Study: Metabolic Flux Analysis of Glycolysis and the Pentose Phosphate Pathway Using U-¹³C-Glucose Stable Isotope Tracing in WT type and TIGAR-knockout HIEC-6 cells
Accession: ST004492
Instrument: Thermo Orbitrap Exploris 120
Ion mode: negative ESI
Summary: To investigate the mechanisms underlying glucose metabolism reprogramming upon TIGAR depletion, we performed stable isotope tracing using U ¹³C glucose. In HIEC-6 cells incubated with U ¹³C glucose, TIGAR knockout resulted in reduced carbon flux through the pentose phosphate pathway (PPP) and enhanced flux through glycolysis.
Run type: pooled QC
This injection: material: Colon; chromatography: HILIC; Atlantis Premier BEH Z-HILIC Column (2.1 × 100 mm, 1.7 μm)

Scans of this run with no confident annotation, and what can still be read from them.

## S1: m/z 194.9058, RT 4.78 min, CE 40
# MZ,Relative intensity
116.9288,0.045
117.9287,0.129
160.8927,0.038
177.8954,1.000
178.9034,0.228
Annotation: Likely inorganic or metal-containing ion. Confidence 0.80.

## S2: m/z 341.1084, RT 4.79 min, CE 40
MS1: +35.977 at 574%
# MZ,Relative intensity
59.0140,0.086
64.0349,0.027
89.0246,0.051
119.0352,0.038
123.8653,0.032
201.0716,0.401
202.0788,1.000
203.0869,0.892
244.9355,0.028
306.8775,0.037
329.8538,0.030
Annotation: Unassigned.

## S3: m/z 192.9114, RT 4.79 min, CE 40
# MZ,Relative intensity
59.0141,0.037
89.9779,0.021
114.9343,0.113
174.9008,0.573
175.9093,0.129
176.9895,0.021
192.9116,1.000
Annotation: Likely inorganic or metal-containing ion. Confidence 0.80.

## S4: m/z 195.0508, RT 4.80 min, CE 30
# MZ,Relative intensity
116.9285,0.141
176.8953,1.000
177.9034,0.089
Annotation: Best ion formula, uncertain: C6H11O7-. The spectrum may be mixed.

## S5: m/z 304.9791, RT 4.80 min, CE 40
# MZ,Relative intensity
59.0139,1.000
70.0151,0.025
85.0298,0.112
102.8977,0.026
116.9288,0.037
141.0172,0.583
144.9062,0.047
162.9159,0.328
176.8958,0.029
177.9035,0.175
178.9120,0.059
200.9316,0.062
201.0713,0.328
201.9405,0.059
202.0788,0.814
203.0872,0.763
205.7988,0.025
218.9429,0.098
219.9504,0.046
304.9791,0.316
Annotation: Not annotated. The spectrum may be mixed.

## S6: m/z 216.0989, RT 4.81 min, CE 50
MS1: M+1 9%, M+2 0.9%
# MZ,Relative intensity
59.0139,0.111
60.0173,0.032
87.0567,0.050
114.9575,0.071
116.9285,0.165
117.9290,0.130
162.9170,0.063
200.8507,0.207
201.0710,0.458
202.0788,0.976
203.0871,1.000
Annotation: Best ion formula, uncertain: C8H14N3O4-. Much of the strong signal is not assigned to this ion.

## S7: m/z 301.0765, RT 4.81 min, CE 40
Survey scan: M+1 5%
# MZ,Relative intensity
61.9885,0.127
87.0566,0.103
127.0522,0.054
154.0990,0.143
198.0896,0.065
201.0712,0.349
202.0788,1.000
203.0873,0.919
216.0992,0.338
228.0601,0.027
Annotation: No confident match or formula.

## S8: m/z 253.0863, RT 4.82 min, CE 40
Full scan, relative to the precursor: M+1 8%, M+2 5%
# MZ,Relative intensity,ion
79.9575,0.239,
93.9734,0.026,
136.0079,0.080,C3H6NO3S-
163.0315,0.039,
191.0495,0.056,C6H11N2O3S- (C2H6O2 lost)
201.0715,0.177,
202.0788,0.390,
203.0871,0.391,
208.0526,0.110,
209.0604,1.000,C6H13N2O4S- (C2H4O lost)
209.1559,0.040,
253.0870,0.102,precursor
Annotation: C8H17N2O5S-; most likely C8H18N2O5S as [M-H]-. No structure assigned. Class: Diazinanes. Confidence 0.81.
Structure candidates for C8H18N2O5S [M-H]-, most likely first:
  O=S(=O)(O)CCN1CC[N+]([O-])(CCO)CC1 (in silico), p=0.11
  other, p=0.89

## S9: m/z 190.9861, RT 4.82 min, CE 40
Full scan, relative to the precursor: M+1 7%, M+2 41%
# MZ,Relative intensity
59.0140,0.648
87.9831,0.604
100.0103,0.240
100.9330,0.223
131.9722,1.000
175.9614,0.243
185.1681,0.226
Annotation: Likely inorganic or metal-containing ion. Confidence 0.80.

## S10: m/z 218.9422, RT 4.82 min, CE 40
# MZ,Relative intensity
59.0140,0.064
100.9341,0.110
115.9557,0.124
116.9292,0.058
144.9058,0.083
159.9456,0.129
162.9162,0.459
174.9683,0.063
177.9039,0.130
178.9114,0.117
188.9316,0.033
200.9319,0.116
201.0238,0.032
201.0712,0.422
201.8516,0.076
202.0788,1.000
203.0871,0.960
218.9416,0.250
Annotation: Unassigned. The spectrum may be mixed.

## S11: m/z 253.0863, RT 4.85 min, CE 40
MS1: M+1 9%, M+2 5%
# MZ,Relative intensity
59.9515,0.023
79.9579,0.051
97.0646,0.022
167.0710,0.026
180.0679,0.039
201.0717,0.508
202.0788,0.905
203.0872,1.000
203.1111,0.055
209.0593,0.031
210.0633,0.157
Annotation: Best ion formula, uncertain: C8H17N2O5S-. This scan alone may not settle the call.

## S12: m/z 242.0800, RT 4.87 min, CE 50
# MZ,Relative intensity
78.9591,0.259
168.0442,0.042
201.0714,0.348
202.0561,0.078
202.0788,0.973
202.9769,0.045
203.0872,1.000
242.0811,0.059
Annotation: The ion is C7H17NO6P-. This scan alone may not settle the call. Much of the strong signal is not assigned to this ion.

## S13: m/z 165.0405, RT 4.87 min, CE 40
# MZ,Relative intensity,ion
59.0141,0.187,C2H3O2-
75.0090,1.000,C2H3O3- (C3H6O3 lost)
85.0961,0.127,
123.0569,0.146,
149.0100,0.247,C4H5O6- (CH4 lost)
165.0419,0.709,precursor
Annotation: [M-H]- of C5H10O6; best candidate, uncertain: Xylonic acid, O=C(O)C(O)C(O)C(O)CO. Confidence 0.54.
Structure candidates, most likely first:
  Xylonic acid, O=C(O)C(O)C(O)C(O)CO as [M-H]-, p=0.54
  CC(O)C(O)C1OO1 as [M+HCOO]- (in silico), p=0.03
  other, p=0.43

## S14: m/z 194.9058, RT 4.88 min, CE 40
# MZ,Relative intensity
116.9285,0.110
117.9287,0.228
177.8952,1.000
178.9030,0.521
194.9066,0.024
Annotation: Likely inorganic or metal-containing ion. Confidence 0.80.

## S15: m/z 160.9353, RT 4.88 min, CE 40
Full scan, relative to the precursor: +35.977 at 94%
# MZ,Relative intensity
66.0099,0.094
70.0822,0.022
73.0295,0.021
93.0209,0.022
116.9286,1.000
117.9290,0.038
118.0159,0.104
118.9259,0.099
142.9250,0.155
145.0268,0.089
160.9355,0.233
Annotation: Likely inorganic or metal-containing ion. Confidence 0.80.

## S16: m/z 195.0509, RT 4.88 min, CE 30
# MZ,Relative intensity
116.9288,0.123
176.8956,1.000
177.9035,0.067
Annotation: Best ion formula, uncertain: C6H11O7-. The spectrum may be mixed.

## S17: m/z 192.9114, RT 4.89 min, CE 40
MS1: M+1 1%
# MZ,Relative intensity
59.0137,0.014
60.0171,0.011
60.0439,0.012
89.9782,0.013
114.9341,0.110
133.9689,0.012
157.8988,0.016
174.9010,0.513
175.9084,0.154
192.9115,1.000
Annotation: Likely inorganic or metal-containing ion. Confidence 0.80.

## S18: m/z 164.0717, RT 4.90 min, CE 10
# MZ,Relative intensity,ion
147.0323,0.176,
147.0457,0.518,C9H7O2- (NH3 lost)
164.0721,1.000,precursor
Annotation: C9H10NO2-; most likely C9H11NO2 as [M-H]-. No structure assigned. This scan alone may not settle the call. Confidence 0.84.

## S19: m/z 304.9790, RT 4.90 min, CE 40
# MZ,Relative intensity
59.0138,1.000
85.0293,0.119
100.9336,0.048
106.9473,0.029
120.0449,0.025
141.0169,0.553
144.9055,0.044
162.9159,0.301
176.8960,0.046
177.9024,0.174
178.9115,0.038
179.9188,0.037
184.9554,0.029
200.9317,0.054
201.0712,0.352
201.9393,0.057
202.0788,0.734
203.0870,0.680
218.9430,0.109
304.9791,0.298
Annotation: No confident match or formula. The spectrum may be mixed.
